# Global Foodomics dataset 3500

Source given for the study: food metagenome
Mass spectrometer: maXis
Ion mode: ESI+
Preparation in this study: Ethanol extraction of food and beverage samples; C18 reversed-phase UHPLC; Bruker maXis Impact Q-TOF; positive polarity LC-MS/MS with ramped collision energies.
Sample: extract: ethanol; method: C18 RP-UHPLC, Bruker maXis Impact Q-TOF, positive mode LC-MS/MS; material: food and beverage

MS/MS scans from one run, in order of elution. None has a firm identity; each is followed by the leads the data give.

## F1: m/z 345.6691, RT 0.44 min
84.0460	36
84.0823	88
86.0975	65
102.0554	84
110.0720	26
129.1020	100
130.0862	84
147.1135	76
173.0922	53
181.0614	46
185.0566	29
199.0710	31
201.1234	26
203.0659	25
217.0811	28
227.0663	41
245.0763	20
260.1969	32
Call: By mass alone: 102.0554 C4H8NO2+.

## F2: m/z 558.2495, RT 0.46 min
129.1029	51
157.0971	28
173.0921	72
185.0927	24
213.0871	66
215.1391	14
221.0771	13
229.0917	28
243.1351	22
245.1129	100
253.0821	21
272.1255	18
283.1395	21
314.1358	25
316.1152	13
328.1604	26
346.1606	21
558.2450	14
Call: Tentative formulas, best first: C21H40N3O14+ 0.14. By mass alone: 173.0921 C7H13N2O3+.

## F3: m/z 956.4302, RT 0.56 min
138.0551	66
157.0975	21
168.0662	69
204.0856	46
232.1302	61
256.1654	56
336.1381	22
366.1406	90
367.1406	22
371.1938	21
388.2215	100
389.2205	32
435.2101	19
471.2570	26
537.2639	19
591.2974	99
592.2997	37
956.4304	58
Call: By mass alone: 168.0662 C8H10NO3+, 157.0975 C7H13N2O2+, 138.0551 C7H8NO2+.

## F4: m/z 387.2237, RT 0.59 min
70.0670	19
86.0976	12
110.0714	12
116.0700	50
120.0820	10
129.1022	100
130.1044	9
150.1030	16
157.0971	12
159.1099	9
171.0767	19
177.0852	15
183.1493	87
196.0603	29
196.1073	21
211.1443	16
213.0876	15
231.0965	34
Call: Tentative formulas, best first: C17H31N4O6+ 0.32. By mass alone: 171.0767 C7H11N2O3+, 150.1030 C8H12N3+, 110.0714 C5H8N3+.

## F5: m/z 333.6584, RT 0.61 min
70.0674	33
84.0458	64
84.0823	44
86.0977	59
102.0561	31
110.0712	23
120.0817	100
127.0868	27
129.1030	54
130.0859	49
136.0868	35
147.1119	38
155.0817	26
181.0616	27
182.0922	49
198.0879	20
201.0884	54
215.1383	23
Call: By mass alone: 127.0868 C6H11N2O+, 120.0817 C8H10N+, 110.0712 C5H8N3+. Often a marker: 120.0817 (phenylalanine immonium), 110.0712 (histidine immonium); isomers are possible.

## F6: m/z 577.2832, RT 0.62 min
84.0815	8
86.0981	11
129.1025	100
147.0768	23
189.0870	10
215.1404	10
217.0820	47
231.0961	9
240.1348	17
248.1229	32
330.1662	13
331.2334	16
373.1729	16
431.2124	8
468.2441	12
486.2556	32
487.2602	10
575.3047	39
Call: By mass alone: 147.0768 C5H11N2O3+, 84.0815 C5H10N+.

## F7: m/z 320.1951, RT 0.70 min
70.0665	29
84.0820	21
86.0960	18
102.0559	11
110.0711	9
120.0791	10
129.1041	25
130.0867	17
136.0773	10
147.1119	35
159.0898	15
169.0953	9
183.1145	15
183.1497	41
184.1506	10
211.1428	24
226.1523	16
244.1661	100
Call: By mass alone: 130.0867 C6H12NO2+, 110.0711 C5H8N3+, 102.0559 C4H8NO2+, 86.0960 C5H12N+. Often a marker: 86.0960 (leucine or isoleucine immonium); isomers are possible.

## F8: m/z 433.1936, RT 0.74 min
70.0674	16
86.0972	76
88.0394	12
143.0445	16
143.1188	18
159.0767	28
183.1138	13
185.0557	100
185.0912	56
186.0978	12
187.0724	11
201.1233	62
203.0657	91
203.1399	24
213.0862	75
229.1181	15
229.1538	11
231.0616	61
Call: C17H29N4O9+; most likely C17H28N4O9 as [M+H]+. No structure assigned. Class: Polypeptides.
Assigned peaks: 86.0972: C5H12N+ | 88.0394: C3H6NO2+ | 143.0445: C5H7N2O3+ | 143.1188: C7H15N2O+ | 159.0767: C6H11N2O3+ | 183.1138: C9H15N2O2+ | 185.0557: C7H9N2O4+ | 187.0724: C7H11N2O4+ | 201.1233: C9H17N2O3+ | 203.0657: C7H11N2O5+ | 203.1399: C9H19N2O3+ | 229.1181: C10H17N2O4+ | 231.0616: C8H11N2O6+
Structure candidates for C17H28N4O9 [M+H]+, most likely first: CC(C)CC(NC(=O)C(CC(=O)O)NC(=O)C(N)CC(=O)O)C(=O)NC(C)C(=O)O (in silico), p=0.15 | CCC(C)C(NC(=O)C(CC(=O)O)NC(=O)C(N)CC(=O)O)C(=O)NC(C)C(=O)O (in silico), p=0.03 | other, p=0.82

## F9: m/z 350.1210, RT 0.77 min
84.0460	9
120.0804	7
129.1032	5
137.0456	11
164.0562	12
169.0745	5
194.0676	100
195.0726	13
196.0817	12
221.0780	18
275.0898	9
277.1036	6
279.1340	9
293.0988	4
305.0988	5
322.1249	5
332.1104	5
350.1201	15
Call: Ion formula probably C13H16N7O5+.
Assigned peaks: 120.0804: C8H10N+ | 194.0676: C7H8N5O2+ | 221.0780: C8H9N6O2+ | 275.0898: C11H11N6O3+ | 293.0988: C11H13N6O4+ | 305.0988: C12H13N6O4+ | 332.1104: C13H14N7O4+ | 350.1201: C13H16N7O5+ (precursor)

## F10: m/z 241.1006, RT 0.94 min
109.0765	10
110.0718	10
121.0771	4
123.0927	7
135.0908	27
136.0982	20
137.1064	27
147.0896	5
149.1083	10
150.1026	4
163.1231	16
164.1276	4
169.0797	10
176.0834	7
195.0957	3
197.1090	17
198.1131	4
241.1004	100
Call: Losses from the precursor: CH2O2 to 195.0957. By mass alone: 163.1231 C10H15N2+, 149.1083 C9H13N2+, 123.0927 C7H11N2+, 109.0765 C6H9N2+.

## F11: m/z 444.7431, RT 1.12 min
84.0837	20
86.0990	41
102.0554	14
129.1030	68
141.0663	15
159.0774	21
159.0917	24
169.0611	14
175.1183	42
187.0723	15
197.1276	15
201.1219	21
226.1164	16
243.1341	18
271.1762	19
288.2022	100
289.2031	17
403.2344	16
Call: By mass alone: 169.0611 C7H9N2O3+, 159.0917 C10H11N2+, 141.0663 C6H9N2O2+, 102.0554 C4H8NO2+. Often a marker: 159.0917 (tryptophan immonium); isomers are possible.

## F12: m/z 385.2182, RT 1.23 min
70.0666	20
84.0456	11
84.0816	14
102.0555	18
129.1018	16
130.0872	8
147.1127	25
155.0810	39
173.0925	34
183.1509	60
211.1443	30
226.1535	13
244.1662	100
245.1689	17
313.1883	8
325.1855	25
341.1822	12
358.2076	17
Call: Losses from the precursor: HCN to 358.2076. By mass alone: 173.0925 C7H13N2O3+, 147.1127 C6H15N2O2+, 130.0872 C6H12NO2+, 102.0555 C4H8NO2+, 84.0816 C5H10N+.

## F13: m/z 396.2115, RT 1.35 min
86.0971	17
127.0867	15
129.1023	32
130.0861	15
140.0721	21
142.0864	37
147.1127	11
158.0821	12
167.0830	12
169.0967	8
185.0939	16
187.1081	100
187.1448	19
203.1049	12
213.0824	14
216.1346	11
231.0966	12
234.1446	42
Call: By mass alone: 158.0821 C7H12NO3+, 147.1127 C6H15N2O2+, 142.0864 C7H12NO2+, 127.0867 C6H11N2O+, 86.0971 C5H12N+. Often a marker: 86.0971 (leucine or isoleucine immonium); isomers are possible.

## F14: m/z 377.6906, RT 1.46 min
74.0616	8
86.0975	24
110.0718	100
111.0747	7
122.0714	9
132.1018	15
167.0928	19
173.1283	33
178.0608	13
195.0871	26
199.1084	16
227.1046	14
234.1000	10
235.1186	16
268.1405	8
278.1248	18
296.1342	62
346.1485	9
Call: By mass alone: 122.0714 C6H8N3+, 110.0718 C5H8N3+. Often a marker: 110.0718 (histidine immonium); isomers are possible.

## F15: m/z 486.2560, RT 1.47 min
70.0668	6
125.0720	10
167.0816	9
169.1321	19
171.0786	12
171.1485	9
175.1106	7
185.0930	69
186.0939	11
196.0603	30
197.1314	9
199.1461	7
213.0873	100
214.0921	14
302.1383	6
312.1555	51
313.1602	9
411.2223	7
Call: C21H36N5O8+; most likely C21H35N5O8 as [M+H]+. No structure assigned.
Assigned peaks: 125.0720: C6H9N2O+ | 167.0816: C8H11N2O2+ | 171.0786: C10H9N3+• | 185.0930: C8H13N2O3+ | 196.0603: C9H10NO4+ | 213.0873: C9H13N2O4+ | 312.1555: C14H22N3O5+
Structure candidates for C21H35N5O8 [M+H]+, most likely first: CC(C)C(NC(=O)C(NC(=O)C1CCCN1C(=O)C(N)CC(=O)O)C(C)C)C(=O)NCC(=O)O (in silico), p=0.18 | other, p=0.82

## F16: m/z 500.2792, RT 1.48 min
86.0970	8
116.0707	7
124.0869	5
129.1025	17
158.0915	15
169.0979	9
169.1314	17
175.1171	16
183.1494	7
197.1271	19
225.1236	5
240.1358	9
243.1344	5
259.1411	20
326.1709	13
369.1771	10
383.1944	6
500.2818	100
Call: By mass alone: 169.0979 C8H13N2O2+, 124.0869 C6H10N3+, 116.0707 C5H10NO2+, 86.0970 C5H12N+. Often a marker: 86.0970 (leucine or isoleucine immonium); isomers are possible.

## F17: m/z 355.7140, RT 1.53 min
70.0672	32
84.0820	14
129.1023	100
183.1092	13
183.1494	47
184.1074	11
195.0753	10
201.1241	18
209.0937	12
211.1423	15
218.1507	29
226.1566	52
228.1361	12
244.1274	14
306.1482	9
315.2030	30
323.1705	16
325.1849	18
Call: Unknown.

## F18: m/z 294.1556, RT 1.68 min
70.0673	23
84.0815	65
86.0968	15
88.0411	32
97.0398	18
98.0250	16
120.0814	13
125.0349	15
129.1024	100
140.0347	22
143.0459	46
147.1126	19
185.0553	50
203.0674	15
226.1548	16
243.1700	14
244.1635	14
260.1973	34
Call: Tentative formulas, best first: C13H20N5O3+ 0.09. By mass alone: 147.1126 C6H15N2O2+, 143.0459 C5H7N2O3+, 125.0349 C5H5N2O2+, 97.0398 C4H5N2O+, 86.0968 C5H12N+, 84.0815 C5H10N+. Often a marker: 84.0815 (lysine or pipecolate immonium); isomers are possible.

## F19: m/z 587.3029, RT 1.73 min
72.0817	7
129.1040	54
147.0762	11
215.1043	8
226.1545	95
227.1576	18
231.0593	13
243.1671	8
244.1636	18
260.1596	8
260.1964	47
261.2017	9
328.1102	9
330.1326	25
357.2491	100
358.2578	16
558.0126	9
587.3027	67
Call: By mass alone: 147.0762 C5H11N2O3+.

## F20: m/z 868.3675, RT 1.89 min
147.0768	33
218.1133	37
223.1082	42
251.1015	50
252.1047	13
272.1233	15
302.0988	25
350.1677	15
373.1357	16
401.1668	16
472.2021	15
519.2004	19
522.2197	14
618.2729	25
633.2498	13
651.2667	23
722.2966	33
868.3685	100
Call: By mass alone: 147.0768 C5H11N2O3+.

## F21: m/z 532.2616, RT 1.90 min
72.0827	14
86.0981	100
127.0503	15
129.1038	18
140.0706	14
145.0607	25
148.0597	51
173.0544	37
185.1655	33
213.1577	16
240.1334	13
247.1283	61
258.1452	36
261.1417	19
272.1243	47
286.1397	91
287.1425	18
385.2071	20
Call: Ion formula probably C22H38N5O10+.
Assigned peaks: 127.0503: C5H7N2O2+ | 140.0706: C7H10NO2+ | 145.0607: C5H9N2O3+ | 185.1655: C10H21N2O+ | 258.1452: C11H20N3O4+ | 272.1243: C11H18N3O5+ | 286.1397: C12H20N3O5+ | 385.2071: C16H33O10+
Structure candidates for C22H37N5O10 [M+H]+, most likely first: CC(C)CC(N)C(=O)NCC(=O)NC(CC(=O)O)C(=O)NC(C(=O)NC(CCC(=O)O)C(=O)O)C(C)C (in silico), p=0.06 | CC(C)CC(N)C(=O)NC(CCC(=O)O)C(=O)NC(C(=O)NC(CC(=O)O)C(=O)NCC(=O)O)C(C)C, p=0.05 | other, p=0.89

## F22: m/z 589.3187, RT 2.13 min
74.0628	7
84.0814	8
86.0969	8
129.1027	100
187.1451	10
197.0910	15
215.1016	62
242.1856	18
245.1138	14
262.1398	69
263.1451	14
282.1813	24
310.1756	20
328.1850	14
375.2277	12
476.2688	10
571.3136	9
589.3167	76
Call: By mass alone: 86.0969 C5H12N+, 84.0814 C5H10N+.

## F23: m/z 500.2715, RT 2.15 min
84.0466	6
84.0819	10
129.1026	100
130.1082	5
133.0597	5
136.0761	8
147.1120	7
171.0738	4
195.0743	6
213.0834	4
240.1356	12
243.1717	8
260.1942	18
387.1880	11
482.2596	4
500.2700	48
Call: Ion formula probably C22H38N5O8+.
Assigned peaks: 84.0819: C5H10N+ | 136.0761: C8H10NO+ | 213.0834: C4H13N4O6+ | 240.1356: C11H18N3O3+ | 243.1717: C12H23N2O3+ | 387.1880: C16H27N4O7+ | 500.2700: C22H38N5O8+ (precursor)

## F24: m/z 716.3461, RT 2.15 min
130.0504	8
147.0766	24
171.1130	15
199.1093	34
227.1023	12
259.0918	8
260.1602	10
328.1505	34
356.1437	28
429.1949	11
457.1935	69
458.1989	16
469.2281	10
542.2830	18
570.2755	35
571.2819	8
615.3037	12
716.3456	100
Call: By mass alone: 171.1130 C8H15N2O2+, 147.0766 C5H11N2O3+, 130.0504 C5H8NO3+.

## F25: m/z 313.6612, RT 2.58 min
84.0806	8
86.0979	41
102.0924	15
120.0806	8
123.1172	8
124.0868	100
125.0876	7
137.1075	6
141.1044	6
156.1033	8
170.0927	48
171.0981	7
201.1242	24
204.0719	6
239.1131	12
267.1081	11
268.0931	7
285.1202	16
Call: By mass alone: 84.0806 C5H10N+.
